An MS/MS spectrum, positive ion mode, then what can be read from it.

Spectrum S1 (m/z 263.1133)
123.0665 6 C5H7N4+
124.0702 2
166.0872 2
191.0949 2
231.0882 4 C11H11N4O2+ loss of CH4O
247.0572 2
247.0834 6 C11H11N4O3+ loss of CH4
248.0899 31 C11H12N4O3+•
249.0939 2
263.1135 100 C12H15N4O3+ precursor
-> Tentative composition C12H15N4O3+. Retention time: 33 s.
Ranked candidates for C12H14N4O3 [M+H]+: COc1c(O)cc(Cc2cnc(N)nc2N)cc1O 0.07 | COc1cc(Cc2cnc(N)nc2N)cc(O)c1O 0.03 | something else 0.90

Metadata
Sample origin: Homo sapiens
Mass spectrometer: impact
Study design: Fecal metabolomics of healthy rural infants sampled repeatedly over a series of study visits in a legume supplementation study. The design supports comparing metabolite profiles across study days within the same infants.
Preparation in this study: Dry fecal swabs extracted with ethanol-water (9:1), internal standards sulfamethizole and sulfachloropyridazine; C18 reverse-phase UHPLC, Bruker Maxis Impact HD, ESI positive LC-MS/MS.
Time: day 0
Material: feces
Clinical group: healthy
Extract: ethanol-water (9:1)
Method: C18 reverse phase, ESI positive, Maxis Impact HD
Title: Malawi Legume Study
MassIVE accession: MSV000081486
